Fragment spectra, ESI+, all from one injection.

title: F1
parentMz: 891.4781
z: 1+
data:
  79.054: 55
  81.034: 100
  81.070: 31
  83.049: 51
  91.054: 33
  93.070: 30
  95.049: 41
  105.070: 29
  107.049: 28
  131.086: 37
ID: Fragments with one fitting formula: 131.086 C10H11+, 107.049 C7H7O+, 105.070 C8H9+, 95.049 C6H7O+, 93.070 C7H9+, 91.054 C7H7+, 83.049 C5H7O+, 81.070 C6H9+, 81.034 C5H5O+, 79.054 C6H7+. No confident formula. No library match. Eluted at 3.4 min.

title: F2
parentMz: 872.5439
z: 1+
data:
  81.034: 4  # C5H5O+
  87.044: 24  # C4H7O2+
  89.060: 100  # C4H9O2+ from *CCOCCO
  131.070: 5  # C6H11O3+
  133.086: 50
  177.112: 11
ID: [M+NH4]+ of C38H78O20, probably OCCOCCOCCOCCOCCOCCOCCOCCOCCOCCOCCOCCOCCOCCOCCOCCOCCOCCOCCO. Eluted at 3.4 min.
Possible structures for C38H78O20 [M+NH4]+ (probability): 0.72 OCCOCCOCCOCCOCCOCCOCCOCCOCCOCCOCCOCCOCCOCCOCCOCCOCCOCCOCCO; 0.28 something else

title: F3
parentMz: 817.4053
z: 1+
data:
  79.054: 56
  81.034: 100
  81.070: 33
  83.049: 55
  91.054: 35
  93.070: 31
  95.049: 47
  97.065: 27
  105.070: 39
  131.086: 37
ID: Fragments with one fitting formula: 131.086 C10H11+, 105.070 C8H9+, 97.065 C6H9O+, 95.049 C6H7O+, 93.070 C7H9+, 91.054 C7H7+, 83.049 C5H7O+, 81.070 C6H9+, 81.034 C5H5O+, 79.054 C6H7+. No confident formula. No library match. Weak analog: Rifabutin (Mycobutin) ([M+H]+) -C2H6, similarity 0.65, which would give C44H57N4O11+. Eluted at 3.3 min.

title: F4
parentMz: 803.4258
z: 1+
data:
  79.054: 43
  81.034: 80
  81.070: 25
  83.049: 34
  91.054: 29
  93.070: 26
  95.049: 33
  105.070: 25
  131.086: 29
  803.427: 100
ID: Fragments with one fitting formula: 131.086 C10H11+, 105.070 C8H9+, 95.049 C6H7O+, 93.070 C7H9+, 91.054 C7H7+, 83.049 C5H7O+, 81.070 C6H9+, 81.034 C5H5O+, 79.054 C6H7+. No confident formula. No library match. Eluted at 3.3 min.

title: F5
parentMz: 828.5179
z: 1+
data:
  87.044: 23  # C4H7O2+
  89.060: 100  # C4H9O2+ from *CCOCCO
  131.070: 4  # C6H11O3+
  133.086: 49
  177.112: 11
ID: [M+NH4]+ of C36H74O19, probably OCCOCCOCCOCCOCCOCCOCCOCCOCCOCCOCCOCCOCCOCCOCCOCCOCCOCCO. Likely class: Organooxygen compounds. Eluted at 3.3 min.
Possible structures for C36H74O19 [M+NH4]+ (probability): 0.70 OCCOCCOCCOCCOCCOCCOCCOCCOCCOCCOCCOCCOCCOCCOCCOCCOCCOCCO; 0.30 something else

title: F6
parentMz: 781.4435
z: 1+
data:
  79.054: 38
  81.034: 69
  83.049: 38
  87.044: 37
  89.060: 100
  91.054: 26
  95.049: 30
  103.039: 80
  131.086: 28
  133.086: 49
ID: Fragments with one fitting formula: 131.086 C10H11+, 103.039 C4H7O3+, 95.049 C6H7O+, 91.054 C7H7+, 89.060 C4H9O2+, 87.044 C4H7O2+, 83.049 C5H7O+, 81.034 C5H5O+, 79.054 C6H7+. No confident formula. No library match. Eluted at 3.3 min.

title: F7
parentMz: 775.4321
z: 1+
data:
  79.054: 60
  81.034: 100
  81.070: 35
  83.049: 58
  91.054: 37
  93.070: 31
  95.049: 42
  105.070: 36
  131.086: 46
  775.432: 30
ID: Fragments with one fitting formula: 131.086 C10H11+, 105.070 C8H9+, 95.049 C6H7O+, 93.070 C7H9+, 91.054 C7H7+, 83.049 C5H7O+, 81.070 C6H9+, 81.034 C5H5O+, 79.054 C6H7+. No confident formula. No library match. Eluted at 3.3 min.

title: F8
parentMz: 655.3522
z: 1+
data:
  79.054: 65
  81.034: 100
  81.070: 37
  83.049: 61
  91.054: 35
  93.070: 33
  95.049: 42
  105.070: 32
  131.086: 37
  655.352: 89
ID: Tentative formulas, best first: C30H55O15+ 0.75. If right, neutral C30H54O15, [M+H]+. Assuming C30H55O15+: peaks explained: 131.086 C10H11+, 105.070 C8H9+, 95.049 C6H7O+, 93.070 C7H9+, 91.054 C7H7+, 83.049 C5H7O+, 81.070 C6H9+, 81.034 C5H5O+, 79.054 C6H7+. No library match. Eluted at 3.4 min.

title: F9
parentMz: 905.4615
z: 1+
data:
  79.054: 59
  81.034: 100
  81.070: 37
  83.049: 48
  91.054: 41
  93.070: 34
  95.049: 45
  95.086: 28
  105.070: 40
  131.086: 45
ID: Fragments with one fitting formula: 131.086 C10H11+, 105.070 C8H9+, 95.086 C7H11+, 95.049 C6H7O+, 93.070 C7H9+, 91.054 C7H7+, 83.049 C5H7O+, 81.070 C6H9+, 81.034 C5H5O+, 79.054 C6H7+. No confident formula. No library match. Eluted at 3.4 min.

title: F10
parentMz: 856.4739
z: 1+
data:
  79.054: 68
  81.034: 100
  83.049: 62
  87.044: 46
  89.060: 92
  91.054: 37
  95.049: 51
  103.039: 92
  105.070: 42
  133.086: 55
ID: Fragments with one fitting formula: 105.070 C8H9+, 103.039 C4H7O3+, 95.049 C6H7O+, 91.054 C7H7+, 89.060 C4H9O2+, 87.044 C4H7O2+, 83.049 C5H7O+, 81.034 C5H5O+, 79.054 C6H7+. No confident formula. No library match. Eluted at 3.4 min.

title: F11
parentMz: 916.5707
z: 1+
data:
  79.054: 9  # C6H7+
  81.034: 15  # C5H5O+
  83.049: 7  # C5H7O+
  87.044: 39  # C4H7O2+
  89.060: 100  # C4H9O2+ from *CCOCCO
  95.049: 8  # C6H7O+
  103.039: 11  # C4H7O3+
  131.070: 10  # C6H11O3+
  133.086: 53
  177.113: 10
ID: [M+NH4]+ of C40H82O21, probably OCCOCCOCCOCCOCCOCCOCCOCCOCCOCCOCCOCCOCCOCCOCCOCCOCCOCCOCCOCCO. A better scan would help confirm this. Eluted at 3.4 min.
Possible structures for C40H82O21 [M+NH4]+ (probability): 0.71 OCCOCCOCCOCCOCCOCCOCCOCCOCCOCCOCCOCCOCCOCCOCCOCCOCCOCCOCCOCCO; 0.29 something else

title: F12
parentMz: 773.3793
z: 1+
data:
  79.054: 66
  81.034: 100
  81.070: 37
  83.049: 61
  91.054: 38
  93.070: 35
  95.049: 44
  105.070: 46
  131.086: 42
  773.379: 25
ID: Fragments with one fitting formula: 131.086 C10H11+, 105.070 C8H9+, 95.049 C6H7O+, 93.070 C7H9+, 91.054 C7H7+, 83.049 C5H7O+, 81.070 C6H9+, 81.034 C5H5O+, 79.054 C6H7+. No confident formula. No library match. Eluted at 3.3 min.

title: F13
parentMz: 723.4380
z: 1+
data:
  81.034: 4  # C5H5O+
  87.044: 23  # C4H7O2+
  89.060: 100  # C4H9O2+
  103.039: 11  # C4H7O3+
  131.070: 5  # C6H11O3+
  133.086: 50
  177.112: 9
ID: Ion formula probably C32H67O17+. This ion alone may not settle the call. Eluted at 3.2 min.

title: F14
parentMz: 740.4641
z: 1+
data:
  87.044: 19  # C4H7O2+
  89.060: 100  # C4H9O2+ from *CCOCCO
  131.070: 4  # C6H11O3+
  133.086: 51
  177.112: 12
ID: [M+NH4]+ of C32H66O17, probably HO-PEG16-OH, OCCOCCOCCOCCOCCOCCOCCOCCOCCOCCOCCOCCOCCOCCOCCOCCO. Eluted at 3.2 min.
Possible structures for C32H66O17 [M+NH4]+ (probability): 0.84 HO-PEG16-OH, OCCOCCOCCOCCOCCOCCOCCOCCOCCOCCOCCOCCOCCOCCOCCOCCO; 0.16 something else

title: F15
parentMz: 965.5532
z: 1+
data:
  79.054: 53  # C6H7+
  81.034: 100  # C5H5O+
  81.070: 31  # C6H9+
  83.049: 43  # C5H7O+
  91.054: 37  # C7H7+
  93.070: 29  # C7H9+
  95.049: 44  # C6H7O+
  105.070: 34  # C8H9+
  107.049: 26  # C7H7O+
  131.086: 42  # C10H11+
ID: Ion formula probably C42H86NaO22+. This ion alone may not settle the call. Eluted at 3.5 min.

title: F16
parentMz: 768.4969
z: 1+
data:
  79.054: 13  # C6H7+
  81.034: 21  # C5H5O+
  83.049: 10  # C5H7O+
  87.044: 26  # C4H7O2+
  89.060: 100  # C4H9O2+
  95.049: 8  # C6H7O+
  103.039: 21  # C4H7O3+
  105.070: 8  # C8H9+
  133.086: 54
  177.112: 12
ID: Likely formula C34H70O17 ([M+NH4]+, ion C34H74NO17+). A better scan would help confirm this. Eluted at 3.2 min.
Possible structures for C34H70O17 [M+NH4]+ (probability): 0.10 CCOCCOCCOCCOCCOCCOCCOCCOCCOCCOCCOCCOCCOCCOCCOCCOCCO (in silico); 0.90 something else

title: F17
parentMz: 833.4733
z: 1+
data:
  79.054: 45  # C6H7+
  81.034: 100  # C5H5O+
  81.070: 44  # C6H9+
  83.049: 57  # C5H7O+
  91.054: 34  # C7H7+
  93.070: 35  # C7H9+
  95.049: 44  # C6H7O+
  105.070: 36  # C8H9+
  131.086: 39  # C10H11+
  833.475: 57  # C36H74NaO19+ (precursor)
ID: [M+Na]+ of C36H74O19; best candidate, uncertain: OCCOCCOCCOCCOCCOCCOCCOCCOCCOCCOCCOCCOCCOCCOCCOCCOCCOCCO. This ion alone may not settle the call. Eluted at 3.3 min.

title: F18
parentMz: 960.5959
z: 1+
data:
  81.034: 5  # C5H5O+
  87.044: 27  # C4H7O2+
  89.060: 100  # C4H9O2+ from *CCOCCO
  131.070: 5  # C6H11O3+
  133.086: 52
  177.112: 11
ID: [M+NH4]+ of C42H86O22, probably OCCOCCOCCOCCOCCOCCOCCOCCOCCOCCOCCOCCOCCOCCOCCOCCOCCOCCOCCOCCOCCO. A better scan would help confirm this. Eluted at 3.5 min.
Possible structures for C42H86O22 [M+NH4]+ (probability): 0.71 OCCOCCOCCOCCOCCOCCOCCOCCOCCOCCOCCOCCOCCOCCOCCOCCOCCOCCOCCOCCOCCO; 0.29 something else

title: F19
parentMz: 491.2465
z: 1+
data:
  83.049: 4  # C5H7O+
  87.044: 13  # C4H7O2+
  89.060: 28  # C4H9O2+
  95.049: 2  # C6H7O+
  103.039: 14  # C4H7O3+
  131.086: 6  # C10H11+
  133.086: 16
  177.112: 4
  198.087: 6
  491.246: 100  # C21H40NaO11+ (precursor)
ID: Ion formula probably C21H40NaO11+. This ion alone may not settle the call. Eluted at 3.4 min.

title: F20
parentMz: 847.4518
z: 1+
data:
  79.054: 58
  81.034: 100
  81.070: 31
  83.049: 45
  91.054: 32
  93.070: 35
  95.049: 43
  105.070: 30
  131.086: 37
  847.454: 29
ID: Fragments with one fitting formula: 131.086 C10H11+, 105.070 C8H9+, 95.049 C6H7O+, 93.070 C7H9+, 91.054 C7H7+, 83.049 C5H7O+, 81.070 C6H9+, 81.034 C5H5O+, 79.054 C6H7+. No confident formula. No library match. Eluted at 3.4 min.

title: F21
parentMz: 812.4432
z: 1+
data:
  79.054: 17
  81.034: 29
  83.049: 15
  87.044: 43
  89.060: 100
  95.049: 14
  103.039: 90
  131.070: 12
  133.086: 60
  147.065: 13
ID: Fragments with one fitting formula: 131.070 C6H11O3+, 103.039 C4H7O3+, 95.049 C6H7O+, 89.060 C4H9O2+, 87.044 C4H7O2+, 83.049 C5H7O+, 81.034 C5H5O+, 79.054 C6H7+. No confident formula. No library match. Eluted at 3.3 min.

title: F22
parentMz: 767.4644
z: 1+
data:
  79.054: 8  # C6H7+
  81.034: 15  # C5H5O+
  83.049: 7  # C5H7O+
  87.044: 29  # C4H7O2+
  89.060: 100  # C4H9O2+ from *CCOCCO
  95.049: 6  # C6H7O+
  103.039: 29  # C4H7O3+
  131.070: 7  # C6H11O3+
  133.086: 54
  177.112: 10
ID: [M+H]+ of C34H70O18, probably HO-PEG17-OH, OCCOCCOCCOCCOCCOCCOCCOCCOCCOCCOCCOCCOCCOCCOCCOCCOCCO. A better scan would help confirm this. Eluted at 3.3 min.
Possible structures for C34H70O18 [M+H]+ (probability): 0.73 HO-PEG17-OH, OCCOCCOCCOCCOCCOCCOCCOCCOCCOCCOCCOCCOCCOCCOCCOCCOCCO; 0.27 something else

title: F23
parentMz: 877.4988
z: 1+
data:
  79.054: 55  # C6H7+
  81.034: 100  # C5H5O+
  81.070: 31  # C6H9+
  83.049: 45  # C5H7O+
  91.054: 38  # C7H7+
  93.070: 30  # C7H9+
  95.049: 35  # C6H7O+
  105.070: 32  # C8H9+
  131.086: 35  # C10H11+
  877.497: 36  # C38H78NaO20+ (precursor)
ID: [M+Na]+ of C38H78O20; best candidate, uncertain: OCCOCCOCCOCCOCCOCCOCCOCCOCCOCCOCCOCCOCCOCCOCCOCCOCCOCCOCCO. This ion alone may not settle the call. Eluted at 3.4 min.

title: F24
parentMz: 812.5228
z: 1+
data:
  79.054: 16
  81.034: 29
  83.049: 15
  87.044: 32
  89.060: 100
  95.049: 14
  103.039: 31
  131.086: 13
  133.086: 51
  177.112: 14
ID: Fragments with one fitting formula: 131.086 C10H11+, 103.039 C4H7O3+, 95.049 C6H7O+, 89.060 C4H9O2+, 87.044 C4H7O2+, 83.049 C5H7O+, 81.034 C5H5O+, 79.054 C6H7+. No confident formula. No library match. Eluted at 3.3 min.

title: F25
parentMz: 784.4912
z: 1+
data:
  87.044: 22  # C4H7O2+
  89.060: 100  # C4H9O2+ from *CCOCCO
  131.070: 6  # C6H11O3+
  133.086: 51
  177.112: 11
ID: [M+NH4]+ of C34H70O18, probably HO-PEG17-OH, OCCOCCOCCOCCOCCOCCOCCOCCOCCOCCOCCOCCOCCOCCOCCOCCOCCO. Eluted at 3.3 min.
Possible structures for C34H70O18 [M+NH4]+ (probability): 0.87 HO-PEG17-OH, OCCOCCOCCOCCOCCOCCOCCOCCOCCOCCOCCOCCOCCOCCOCCOCCOCCO; 0.13 something else

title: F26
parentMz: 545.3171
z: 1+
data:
  87.044: 100  # C4H7O2+
  89.060: 26  # C4H9O2+
  133.086: 12
ID: Ion formula probably C24H49O13+. Eluted at 3.3 min.

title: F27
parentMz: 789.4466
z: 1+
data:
  79.054: 21  # C6H7+
  81.034: 30  # C5H5O+
  83.049: 20  # C5H7O+
  91.054: 11  # C7H7+
  93.070: 11  # C7H9+
  95.049: 11  # C6H7O+
  97.065: 11  # C6H9O+
  105.070: 14  # C8H9+
  131.086: 15  # C10H11+
  789.446: 100  # C34H70NaO18+ (precursor)
ID: [M+Na]+ of C34H70O18, probably HO-PEG17-OH, OCCOCCOCCOCCOCCOCCOCCOCCOCCOCCOCCOCCOCCOCCOCCOCCOCCO. This ion alone may not settle the call. Eluted at 3.3 min.

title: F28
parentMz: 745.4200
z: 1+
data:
  79.055: 10  # C6H7+
  81.034: 19  # C5H5O+
  81.070: 4  # C6H9+
  83.049: 10  # C5H7O+
  91.055: 7  # C7H7+
  95.049: 8  # C6H7O+
  95.086: 7  # C7H11+
  105.070: 8  # C8H9+
  107.049: 4  # C7H7O+
  745.420: 100  # C32H66NaO17+ (precursor)
ID: [M+Na]+ of C32H66O17, probably HO-PEG16-OH, OCCOCCOCCOCCOCCOCCOCCOCCOCCOCCOCCOCCOCCOCCOCCOCCO. Likely class: Organooxygen compounds. This ion alone may not settle the call. Eluted at 3.2 min.

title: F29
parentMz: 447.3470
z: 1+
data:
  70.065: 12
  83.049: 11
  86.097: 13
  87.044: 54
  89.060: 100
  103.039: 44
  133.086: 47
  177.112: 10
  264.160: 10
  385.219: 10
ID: Fragments with one fitting formula: 103.039 C4H7O3+, 89.060 C4H9O2+, 87.044 C4H7O2+, 86.097 C5H12N+, 83.049 C5H7O+, 70.065 C4H8N+. No confident formula. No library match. Eluted at 3.3 min.

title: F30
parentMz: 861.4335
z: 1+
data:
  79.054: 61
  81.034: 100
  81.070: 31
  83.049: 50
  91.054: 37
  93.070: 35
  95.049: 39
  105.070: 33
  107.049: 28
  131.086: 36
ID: Fragments with one fitting formula: 131.086 C10H11+, 107.049 C7H7O+, 105.070 C8H9+, 95.049 C6H7O+, 93.070 C7H9+, 91.054 C7H7+, 83.049 C5H7O+, 81.070 C6H9+, 81.034 C5H5O+, 79.054 C6H7+. No confident formula. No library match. Eluted at 3.4 min.

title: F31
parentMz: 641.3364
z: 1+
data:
  79.054: 62  # C6H7+
  81.034: 100  # C5H5O+
  81.070: 35  # C6H9+
  83.049: 74  # C5H7O+
  91.054: 40  # C7H7+
  93.070: 39  # C7H9+
  95.049: 48  # C6H7O+
  105.070: 45  # C8H9+
  131.086: 41  # C10H11+
  641.334: 44  # C27H54NaO15+ (precursor)
ID: Likely formula C27H54O15 ([M+Na]+, ion C27H54NaO15+). This ion alone may not settle the call. Eluted at 3.3 min.

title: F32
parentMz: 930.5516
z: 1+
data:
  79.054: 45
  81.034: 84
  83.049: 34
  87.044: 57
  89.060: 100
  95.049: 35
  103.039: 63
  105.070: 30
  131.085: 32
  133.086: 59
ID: Fragments with one fitting formula: 131.085 C10H11+, 105.070 C8H9+, 103.039 C4H7O3+, 95.049 C6H7O+, 89.060 C4H9O2+, 87.044 C4H7O2+, 83.049 C5H7O+, 81.034 C5H5O+, 79.054 C6H7+. No confident formula. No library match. Eluted at 3.5 min.

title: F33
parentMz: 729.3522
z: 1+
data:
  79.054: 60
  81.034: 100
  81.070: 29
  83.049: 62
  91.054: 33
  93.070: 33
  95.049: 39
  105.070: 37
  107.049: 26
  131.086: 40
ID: Tentative formulas, best first: C32H57O18+ 0.83. If right, neutral C32H56O18, [M+H]+. Assuming C32H57O18+: fragments: 131.086 C10H11+, 107.049 C7H7O+, 105.070 C8H9+, 95.049 C6H7O+, 93.070 C7H9+, 91.054 C7H7+, 83.049 C5H7O+, 81.070 C6H9+, 81.034 C5H5O+, 79.054 C6H7+. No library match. Eluted at 3.2 min.

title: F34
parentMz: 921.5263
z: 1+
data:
  79.054: 55  # C6H7+
  81.034: 100  # C5H5O+
  81.070: 34  # C6H9+
  83.049: 48  # C5H7O+
  91.054: 31  # C7H7+
  93.070: 31  # C7H9+
  95.049: 46  # C6H7O+
  105.070: 35  # C8H9+
  123.081: 23  # C8H11O+
  131.086: 34  # C10H11+
ID: [M+Na]+ of C40H82O21; best candidate, uncertain: OCCOCCOCCOCCOCCOCCOCCOCCOCCOCCOCCOCCOCCOCCOCCOCCOCCOCCOCCOCCO. This ion alone may not settle the call. Eluted at 3.4 min.

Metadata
Species: Homo sapiens
MS platform: Q Exactive
Preparation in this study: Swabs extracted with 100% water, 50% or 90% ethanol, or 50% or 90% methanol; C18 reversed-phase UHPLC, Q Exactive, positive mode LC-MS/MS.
Swab type: S1
Extract: 100% water
Material: feces
Method: C18 RP-UHPLC Q Exactive positive
Project: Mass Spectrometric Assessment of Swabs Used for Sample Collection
